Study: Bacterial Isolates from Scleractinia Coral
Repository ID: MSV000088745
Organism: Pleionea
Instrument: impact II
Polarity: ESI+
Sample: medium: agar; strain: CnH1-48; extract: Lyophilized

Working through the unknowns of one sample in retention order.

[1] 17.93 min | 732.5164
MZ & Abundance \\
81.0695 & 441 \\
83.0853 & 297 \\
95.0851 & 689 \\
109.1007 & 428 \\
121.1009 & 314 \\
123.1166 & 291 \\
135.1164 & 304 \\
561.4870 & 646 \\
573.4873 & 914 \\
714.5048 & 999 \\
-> Best ion formula, uncertain: C39H75NO9P+. (p = 0.62).
Fragment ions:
  81.0695: C6H9+
  83.0853: C6H11+
  95.0851: C7H11+
  109.1007: C8H13+
  121.1009: C9H13+
  123.1166: C9H15+
  135.1164: C10H15+
  561.4870: C36H65O4+
  573.4873: C37H65O4+
  714.5048: C39H73NO8P+ (loss of H2O)

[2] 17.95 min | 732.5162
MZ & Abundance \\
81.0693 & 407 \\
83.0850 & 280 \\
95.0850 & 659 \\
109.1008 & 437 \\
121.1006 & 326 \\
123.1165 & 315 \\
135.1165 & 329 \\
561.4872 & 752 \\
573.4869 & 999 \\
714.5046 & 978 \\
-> Best ion formula, uncertain: C39H75NO9P+. (p = 0.62).
Fragment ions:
  81.0693: C6H9+
  83.0850: C6H11+
  95.0850: C7H11+
  109.1008: C8H13+
  121.1006: C9H13+
  123.1165: C9H15+
  135.1165: C10H15+
  561.4872: C36H65O4+
  573.4869: C37H65O4+
  714.5046: C39H73NO8P+ (loss of H2O)

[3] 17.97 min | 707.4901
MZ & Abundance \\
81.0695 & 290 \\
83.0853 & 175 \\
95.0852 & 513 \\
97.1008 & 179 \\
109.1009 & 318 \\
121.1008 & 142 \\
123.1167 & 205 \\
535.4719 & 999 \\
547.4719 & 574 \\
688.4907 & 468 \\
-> Ion C37H72O10P+, likely [M+H]+ of C37H71O10P; structure open. A better scan would help confirm this. (p = 0.89).
Fragment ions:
  81.0695: C6H9+
  83.0853: C6H11+
  95.0852: C7H11+
  97.1008: C7H13+
  109.1009: C8H13+
  121.1008: C9H13+
  123.1167: C9H15+
  535.4719: C34H63O4+
  547.4719: C35H63O4+

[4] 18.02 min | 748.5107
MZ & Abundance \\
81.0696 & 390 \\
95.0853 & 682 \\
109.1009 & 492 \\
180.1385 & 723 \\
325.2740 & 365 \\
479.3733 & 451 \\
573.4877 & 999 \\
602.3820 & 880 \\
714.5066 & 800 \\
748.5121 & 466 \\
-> A weak lead: PS 33:1, C39H74NO10P, [M+H]+. (p = 0.59).
Fragment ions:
  81.0696: C6H9+
  95.0853: C7H11+
  109.1009: C8H13+
  180.1385: C11H18NO+
  325.2740: C20H37O3+
  479.3733: C29H51O5+
  573.4877: C37H65O4+
  602.3820: C31H57NO8P+
  748.5121: precursor

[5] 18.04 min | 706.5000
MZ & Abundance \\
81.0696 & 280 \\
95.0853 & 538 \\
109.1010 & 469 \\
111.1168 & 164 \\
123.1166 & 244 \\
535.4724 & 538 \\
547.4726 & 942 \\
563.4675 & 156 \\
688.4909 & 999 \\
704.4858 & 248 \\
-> Losses from the precursor: H2O to 688.4909. Tentative formulas, best first: C37H73NO9P+ (score 0.79, explains 100%); C44H68NO6+ (score 0.19, explains 100%). If right, neutral C37H72NO9P, [M+H]+. If C37H73NO9P+: fragments: 688.4909 C37H71NO8P+, 563.4675 C35H63O5+, 547.4726 C35H63O4+, 535.4724 C34H63O4+, 123.1166 C9H15+, 111.1168 C8H15+, 109.1010 C8H13+, 95.0853 C7H11+, 81.0696 C6H9+.

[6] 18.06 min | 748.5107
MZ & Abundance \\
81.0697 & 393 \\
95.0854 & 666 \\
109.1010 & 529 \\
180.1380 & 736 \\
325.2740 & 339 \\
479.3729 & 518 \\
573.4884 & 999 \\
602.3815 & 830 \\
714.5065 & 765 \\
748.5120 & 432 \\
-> A weak lead: PS 33:1, C39H74NO10P, [M+H]+. (p = 0.59).
Fragment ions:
  81.0697: C6H9+
  95.0854: C7H11+
  109.1010: C8H13+
  180.1380: C11H18NO+
  325.2740: C20H37O3+
  479.3729: C29H51O5+
  573.4884: C37H65O4+
  602.3815: C31H57NO8P+
  748.5120: precursor

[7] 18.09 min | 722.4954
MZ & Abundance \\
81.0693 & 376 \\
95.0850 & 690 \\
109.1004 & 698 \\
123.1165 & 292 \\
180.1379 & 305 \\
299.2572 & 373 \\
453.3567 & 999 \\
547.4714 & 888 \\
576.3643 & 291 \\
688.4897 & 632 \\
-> Tentative formulas, best first: C37H73NO10P+ (score 0.81, explains 100%); C44H68NO7+ (score 0.15, explains 100%). If right, neutral C37H72NO10P, [M+H]+. If C37H73NO10P+: main product ions: 576.3643 C29H55NO8P+, 547.4714 C35H63O4+, 453.3567 C27H49O5+, 299.2572 C18H35O3+, 180.1379 C11H18NO+, 123.1165 C9H15+, 109.1004 C8H13+, 95.0850 C7H11+, 81.0693 C6H9+.

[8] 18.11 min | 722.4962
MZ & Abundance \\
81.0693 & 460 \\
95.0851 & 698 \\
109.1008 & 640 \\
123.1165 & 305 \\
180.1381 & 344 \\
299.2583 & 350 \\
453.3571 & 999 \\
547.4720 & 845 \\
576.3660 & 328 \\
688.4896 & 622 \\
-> Tentative formulas, best first: C37H73NO10P+ (score 0.80, explains 100%); C44H68NO7+ (score 0.16, explains 100%). If right, neutral C37H72NO10P, [M+H]+. If C37H73NO10P+: fragments: 576.3660 C29H55NO8P+, 547.4720 C35H63O4+, 453.3571 C27H49O5+, 299.2583 C18H35O3+, 180.1381 C11H18NO+, 123.1165 C9H15+, 109.1008 C8H13+, 95.0851 C7H11+, 81.0693 C6H9+.

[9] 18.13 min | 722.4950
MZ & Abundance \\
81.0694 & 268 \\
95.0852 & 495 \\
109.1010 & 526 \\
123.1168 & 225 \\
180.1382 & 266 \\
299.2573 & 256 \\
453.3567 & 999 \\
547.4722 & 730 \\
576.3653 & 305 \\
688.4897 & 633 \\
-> Tentative formulas, best first: C37H73NO10P+ (score 0.76, explains 100%); C44H68NO7+ (score 0.14, explains 100%). If right, neutral C37H72NO10P, [M+H]+. If C37H73NO10P+: peaks explained: 576.3653 C29H55NO8P+, 547.4722 C35H63O4+, 453.3567 C27H49O5+, 299.2573 C18H35O3+, 180.1382 C11H18NO+, 123.1168 C9H15+, 109.1010 C8H13+, 95.0852 C7H11+, 81.0694 C6H9+.

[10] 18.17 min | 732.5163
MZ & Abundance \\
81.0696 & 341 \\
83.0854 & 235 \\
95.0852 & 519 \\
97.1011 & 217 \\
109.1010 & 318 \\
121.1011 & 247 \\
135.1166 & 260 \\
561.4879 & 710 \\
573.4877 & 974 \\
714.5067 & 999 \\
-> Best ion formula, uncertain: C39H75NO9P+. (p = 0.62).
Fragment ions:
  81.0696: C6H9+
  83.0854: C6H11+
  95.0852: C7H11+
  97.1011: C7H13+
  109.1010: C8H13+
  121.1011: C9H13+
  135.1166: C10H15+
  561.4879: C36H65O4+
  573.4877: C37H65O4+
  714.5067: C39H73NO8P+ (loss of H2O)

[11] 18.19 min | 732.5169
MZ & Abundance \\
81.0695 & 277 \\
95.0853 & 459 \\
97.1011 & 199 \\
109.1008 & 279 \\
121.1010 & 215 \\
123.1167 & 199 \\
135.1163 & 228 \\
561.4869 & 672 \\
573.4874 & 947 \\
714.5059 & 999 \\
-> Best ion formula, uncertain: C39H75NO9P+. (p = 0.62).
Fragment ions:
  81.0695: C6H9+
  95.0853: C7H11+
  97.1011: C7H13+
  109.1008: C8H13+
  121.1010: C9H13+
  123.1167: C9H15+
  135.1163: C10H15+
  561.4869: C36H65O4+
  573.4874: C37H65O4+
  714.5059: C39H73NO8P+ (loss of H2O)

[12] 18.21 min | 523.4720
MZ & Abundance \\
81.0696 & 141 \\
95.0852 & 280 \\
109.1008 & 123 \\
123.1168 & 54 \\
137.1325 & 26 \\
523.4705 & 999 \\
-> Best ion formula, uncertain: C33H63O4+. (p = 0.67).
Fragment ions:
  81.0696: C6H9+
  95.0852: C7H11+
  109.1008: C8H13+
  123.1168: C9H15+
  137.1325: C10H17+
  523.4705: precursor

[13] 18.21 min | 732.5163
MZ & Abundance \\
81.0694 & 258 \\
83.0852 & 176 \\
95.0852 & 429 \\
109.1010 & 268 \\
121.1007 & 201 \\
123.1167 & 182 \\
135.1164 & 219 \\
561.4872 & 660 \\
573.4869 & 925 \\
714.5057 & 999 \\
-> Best ion formula, uncertain: C39H75NO9P+. (p = 0.62).
Fragment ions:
  81.0694: C6H9+
  83.0852: C6H11+
  95.0852: C7H11+
  109.1010: C8H13+
  121.1007: C9H13+
  123.1167: C9H15+
  135.1164: C10H15+
  561.4872: C36H65O4+
  573.4869: C37H65O4+
  714.5057: C39H73NO8P+ (loss of H2O)

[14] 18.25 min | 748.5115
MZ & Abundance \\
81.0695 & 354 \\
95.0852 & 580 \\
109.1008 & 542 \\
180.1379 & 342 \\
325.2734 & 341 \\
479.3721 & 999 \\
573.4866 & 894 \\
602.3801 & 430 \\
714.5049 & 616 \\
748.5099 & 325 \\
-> A weak lead: PS 33:1, C39H74NO10P, [M+H]+. (p = 0.59).
Fragment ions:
  81.0695: C6H9+
  95.0852: C7H11+
  109.1008: C8H13+
  180.1379: C11H18NO+
  325.2734: C20H37O3+
  479.3721: C29H51O5+
  573.4866: C37H65O4+
  602.3801: C31H57NO8P+
  748.5099: precursor

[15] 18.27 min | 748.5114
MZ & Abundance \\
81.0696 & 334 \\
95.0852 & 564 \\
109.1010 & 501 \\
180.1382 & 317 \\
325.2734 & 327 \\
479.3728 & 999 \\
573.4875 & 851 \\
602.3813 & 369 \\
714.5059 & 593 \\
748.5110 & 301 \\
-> A weak lead: PS 33:1, C39H74NO10P, [M+H]+. (p = 0.59).
Fragment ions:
  81.0696: C6H9+
  95.0852: C7H11+
  109.1010: C8H13+
  180.1382: C11H18NO+
  325.2734: C20H37O3+
  479.3728: C29H51O5+
  573.4875: C37H65O4+
  602.3813: C31H57NO8P+
  748.5110: precursor

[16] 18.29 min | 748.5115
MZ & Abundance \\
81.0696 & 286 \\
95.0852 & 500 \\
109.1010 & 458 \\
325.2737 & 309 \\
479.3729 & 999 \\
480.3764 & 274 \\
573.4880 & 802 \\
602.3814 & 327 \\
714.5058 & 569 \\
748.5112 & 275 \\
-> A weak lead: PS 33:1, C39H74NO10P, [M+H]+. (p = 0.59).
Fragment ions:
  81.0696: C6H9+
  95.0852: C7H11+
  109.1010: C8H13+
  325.2737: C20H37O3+
  479.3729: C29H51O5+
  573.4880: C37H65O4+
  602.3814: C31H57NO8P+
  748.5112: precursor

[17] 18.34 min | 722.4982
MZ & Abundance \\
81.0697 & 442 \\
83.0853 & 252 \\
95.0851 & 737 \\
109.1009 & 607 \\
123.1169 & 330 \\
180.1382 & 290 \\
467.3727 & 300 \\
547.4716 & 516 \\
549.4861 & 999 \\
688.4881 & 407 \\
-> Best ion formula, uncertain: C37H73NO10P+. (p = 0.52).
Fragment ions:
  81.0697: C6H9+
  83.0853: C6H11+
  95.0851: C7H11+
  109.1009: C8H13+
  123.1169: C9H15+
  180.1382: C11H18NO+
  467.3727: C28H51O5+
  547.4716: C35H63O4+
  549.4861: C35H65O4+

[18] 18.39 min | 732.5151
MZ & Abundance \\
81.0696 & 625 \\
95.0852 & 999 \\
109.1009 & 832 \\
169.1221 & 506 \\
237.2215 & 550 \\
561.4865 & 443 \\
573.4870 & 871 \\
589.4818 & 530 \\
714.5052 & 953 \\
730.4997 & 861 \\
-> Best ion formula, uncertain: C39H75NO9P+. (p = 0.62).
Fragment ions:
  81.0696: C6H9+
  95.0852: C7H11+
  109.1009: C8H13+
  169.1221: C10H17O2+
  237.2215: C16H29O+
  561.4865: C36H65O4+
  573.4870: C37H65O4+
  589.4818: C37H65O5+
  714.5052: C39H73NO8P+ (loss of H2O)

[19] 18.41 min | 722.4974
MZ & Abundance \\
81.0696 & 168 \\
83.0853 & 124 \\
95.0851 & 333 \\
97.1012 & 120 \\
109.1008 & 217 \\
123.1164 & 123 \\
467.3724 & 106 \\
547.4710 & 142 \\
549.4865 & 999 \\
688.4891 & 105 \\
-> Best ion formula, uncertain: C37H73NO10P+. (p = 0.52).
Fragment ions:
  81.0696: C6H9+
  83.0853: C6H11+
  95.0851: C7H11+
  97.1012: C7H13+
  109.1008: C8H13+
  123.1164: C9H15+
  467.3724: C28H51O5+
  547.4710: C35H63O4+
  549.4865: C35H65O4+

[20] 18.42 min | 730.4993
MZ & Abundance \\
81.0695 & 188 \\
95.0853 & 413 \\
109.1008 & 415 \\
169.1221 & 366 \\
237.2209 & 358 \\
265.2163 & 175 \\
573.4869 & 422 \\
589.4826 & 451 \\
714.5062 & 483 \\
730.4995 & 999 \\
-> Best ion formula, uncertain: C39H73NO9P+. Likely class: Glycerophospholipids. (p = 0.87).
Fragment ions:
  81.0695: C6H9+
  95.0853: C7H11+
  109.1008: C8H13+
  169.1221: C10H17O2+
  237.2209: C16H29O+
  265.2163: C17H29O2+
  573.4869: C37H65O4+
  589.4826: C37H65O5+
  730.4995: precursor

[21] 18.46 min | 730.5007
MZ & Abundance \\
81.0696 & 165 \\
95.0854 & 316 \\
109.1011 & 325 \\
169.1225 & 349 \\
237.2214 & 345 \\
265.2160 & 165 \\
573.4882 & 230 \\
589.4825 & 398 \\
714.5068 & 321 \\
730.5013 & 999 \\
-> Likely the lipid PE 34:3;O (C39H72NO9P, [M+H]+). (p = 0.87).
Fragment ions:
  81.0696: C6H9+
  95.0854: C7H11+
  109.1011: C8H13+
  169.1225: C10H17O2+
  237.2214: C16H29O+
  265.2160: C17H29O2+
  573.4882: C37H65O4+
  589.4825: C37H65O5+
  730.5013: precursor

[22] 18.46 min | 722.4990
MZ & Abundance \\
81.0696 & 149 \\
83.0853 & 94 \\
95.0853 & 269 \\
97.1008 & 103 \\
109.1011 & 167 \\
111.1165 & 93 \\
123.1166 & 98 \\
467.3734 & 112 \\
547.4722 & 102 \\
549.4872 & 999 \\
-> Best ion formula, uncertain: C37H73NO10P+. (p = 0.52).
Fragment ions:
  81.0696: C6H9+
  83.0853: C6H11+
  95.0853: C7H11+
  97.1008: C7H13+
  109.1011: C8H13+
  111.1165: C8H15+
  123.1166: C9H15+
  467.3734: C28H51O5+
  547.4722: C35H63O4+
  549.4872: C35H65O4+

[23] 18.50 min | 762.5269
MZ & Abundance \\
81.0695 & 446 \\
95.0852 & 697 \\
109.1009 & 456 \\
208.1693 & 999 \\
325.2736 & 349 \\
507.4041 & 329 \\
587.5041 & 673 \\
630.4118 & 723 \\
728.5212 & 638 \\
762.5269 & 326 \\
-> Likely the lipid PS 34:1 (C40H76NO10P, [M+H]+). (p = 0.71).
Fragment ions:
  81.0695: C6H9+
  95.0852: C7H11+
  109.1009: C8H13+
  208.1693: C13H22NO+
  325.2736: C20H37O3+
  507.4041: C31H55O5+
  587.5041: C38H67O4+
  630.4118: C33H61NO8P+
  762.5269: precursor

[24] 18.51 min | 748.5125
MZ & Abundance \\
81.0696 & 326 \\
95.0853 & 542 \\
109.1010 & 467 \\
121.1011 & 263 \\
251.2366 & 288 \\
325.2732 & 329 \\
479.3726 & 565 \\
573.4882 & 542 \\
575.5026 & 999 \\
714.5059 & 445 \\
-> Likely the lipid PS 33:1 (C39H74NO10P, [M+H]+). (p = 0.77).
Fragment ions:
  81.0696: C6H9+
  95.0853: C7H11+
  109.1010: C8H13+
  121.1011: C9H13+
  251.2366: C17H31O+
  325.2732: C20H37O3+
  479.3726: C29H51O5+
  573.4882: C37H65O4+
  575.5026: C37H67O4+

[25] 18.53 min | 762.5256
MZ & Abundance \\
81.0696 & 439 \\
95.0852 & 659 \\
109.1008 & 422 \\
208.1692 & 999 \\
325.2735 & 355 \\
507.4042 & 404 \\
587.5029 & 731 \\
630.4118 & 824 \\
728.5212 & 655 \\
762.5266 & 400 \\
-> Likely the lipid PS 34:1 (C40H76NO10P, [M+H]+). (p = 0.71).
Fragment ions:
  81.0696: C6H9+
  95.0852: C7H11+
  109.1008: C8H13+
  208.1692: C13H22NO+
  325.2735: C20H37O3+
  507.4042: C31H55O5+
  587.5029: C38H67O4+
  630.4118: C33H61NO8P+
  762.5266: precursor

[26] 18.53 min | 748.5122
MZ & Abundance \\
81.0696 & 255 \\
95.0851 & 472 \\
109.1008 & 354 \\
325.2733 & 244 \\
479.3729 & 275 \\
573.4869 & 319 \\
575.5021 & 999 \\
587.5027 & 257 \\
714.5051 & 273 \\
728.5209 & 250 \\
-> Likely the lipid PS 33:1 (C39H74NO10P, [M+H]+). (p = 0.77).
Fragment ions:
  81.0696: C6H9+
  95.0851: C7H11+
  109.1008: C8H13+
  325.2733: C20H37O3+
  479.3729: C29H51O5+
  573.4869: C37H65O4+
  575.5021: C37H67O4+
  587.5027: C38H67O4+

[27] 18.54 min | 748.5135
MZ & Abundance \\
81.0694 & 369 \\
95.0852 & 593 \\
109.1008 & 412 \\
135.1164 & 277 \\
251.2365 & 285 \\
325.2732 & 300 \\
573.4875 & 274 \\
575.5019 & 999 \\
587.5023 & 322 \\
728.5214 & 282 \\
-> Likely the lipid PS 33:1 (C39H74NO10P, [M+H]+). (p = 0.77).
Fragment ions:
  81.0694: C6H9+
  95.0852: C7H11+
  109.1008: C8H13+
  135.1164: C10H15+
  251.2365: C17H31O+
  325.2732: C20H37O3+
  573.4875: C37H65O4+
  575.5019: C37H67O4+
  587.5023: C38H67O4+

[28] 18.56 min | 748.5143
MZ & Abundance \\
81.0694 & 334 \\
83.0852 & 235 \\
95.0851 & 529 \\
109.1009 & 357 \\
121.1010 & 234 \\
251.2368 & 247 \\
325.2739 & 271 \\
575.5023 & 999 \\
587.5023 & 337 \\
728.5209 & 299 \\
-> Best ion formula, uncertain: C39H75NO10P+. Likely class: Glycerophospholipids. (p = 0.77).
Fragment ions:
  81.0694: C6H9+
  83.0852: C6H11+
  95.0851: C7H11+
  109.1009: C8H13+
  121.1010: C9H13+
  251.2368: C17H31O+
  325.2739: C20H37O3+
  575.5023: C37H67O4+
  587.5023: C38H67O4+

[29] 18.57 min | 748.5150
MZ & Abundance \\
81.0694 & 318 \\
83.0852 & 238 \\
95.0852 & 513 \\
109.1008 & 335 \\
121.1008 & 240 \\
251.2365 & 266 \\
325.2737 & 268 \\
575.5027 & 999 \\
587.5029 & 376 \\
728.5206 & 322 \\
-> Best ion formula, uncertain: C39H75NO10P+. (p = 0.77).
Fragment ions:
  81.0694: C6H9+
  83.0852: C6H11+
  95.0852: C7H11+
  109.1008: C8H13+
  121.1008: C9H13+
  251.2365: C17H31O+
  325.2737: C20H37O3+
  575.5027: C37H67O4+
  587.5029: C38H67O4+

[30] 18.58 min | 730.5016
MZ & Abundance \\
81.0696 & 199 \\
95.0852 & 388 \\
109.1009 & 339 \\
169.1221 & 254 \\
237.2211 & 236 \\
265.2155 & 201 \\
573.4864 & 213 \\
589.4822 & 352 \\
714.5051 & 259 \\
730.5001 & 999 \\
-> Best ion formula, uncertain: C39H73NO9P+. Likely class: Glycerophospholipids. (p = 0.87).
Fragment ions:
  81.0696: C6H9+
  95.0852: C7H11+
  109.1009: C8H13+
  169.1221: C10H17O2+
  237.2211: C16H29O+
  265.2155: C17H29O2+
  573.4864: C37H65O4+
  589.4822: C37H65O5+
  730.5001: precursor

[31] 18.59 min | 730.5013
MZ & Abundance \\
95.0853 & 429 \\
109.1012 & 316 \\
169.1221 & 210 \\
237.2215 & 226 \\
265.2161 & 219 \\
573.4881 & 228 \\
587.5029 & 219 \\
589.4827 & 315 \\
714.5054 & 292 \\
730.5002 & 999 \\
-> Best ion formula, uncertain: C39H73NO9P+. Likely class: Glycerophospholipids. (p = 0.87).
Fragment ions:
  95.0853: C7H11+
  109.1012: C8H13+
  169.1221: C10H17O2+
  237.2215: C16H29O+
  265.2161: C17H29O2+
  573.4881: C37H65O4+
  587.5029: C38H67O4+
  589.4827: C37H65O5+
  730.5002: precursor

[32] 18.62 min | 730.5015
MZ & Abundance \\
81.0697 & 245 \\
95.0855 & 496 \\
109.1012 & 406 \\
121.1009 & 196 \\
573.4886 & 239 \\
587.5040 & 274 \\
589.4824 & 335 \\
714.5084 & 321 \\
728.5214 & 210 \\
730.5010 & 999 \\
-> Likely the lipid PE 34:3;O (C39H72NO9P, [M+H]+). (p = 0.86).
Fragment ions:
  81.0697: C6H9+
  95.0855: C7H11+
  109.1012: C8H13+
  121.1009: C9H13+
  573.4886: C37H65O4+
  587.5040: C38H67O4+
  589.4824: C37H65O5+
  730.5010: precursor

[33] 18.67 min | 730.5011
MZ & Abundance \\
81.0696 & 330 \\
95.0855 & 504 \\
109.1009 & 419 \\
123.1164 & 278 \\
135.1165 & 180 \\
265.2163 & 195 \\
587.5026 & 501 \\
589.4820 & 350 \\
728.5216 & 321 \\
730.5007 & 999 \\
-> Best ion formula, uncertain: C39H73NO9P+. (p = 0.87).
Fragment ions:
  81.0696: C6H9+
  95.0855: C7H11+
  109.1009: C8H13+
  123.1164: C9H15+
  135.1165: C10H15+
  265.2163: C17H29O2+
  587.5026: C38H67O4+
  589.4820: C37H65O5+
  730.5007: precursor

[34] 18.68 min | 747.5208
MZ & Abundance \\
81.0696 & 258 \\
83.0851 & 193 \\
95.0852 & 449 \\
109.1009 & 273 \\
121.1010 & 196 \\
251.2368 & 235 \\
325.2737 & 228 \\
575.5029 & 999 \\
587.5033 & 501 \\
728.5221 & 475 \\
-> Best ion formula, uncertain: C40H76O10P+.
Fragment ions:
  81.0696: C6H9+
  83.0851: C6H11+
  95.0852: C7H11+
  109.1009: C8H13+
  121.1010: C9H13+
  251.2368: C17H31O+
  325.2737: C20H37O3+
  575.5029: C37H67O4+
  587.5033: C38H67O4+
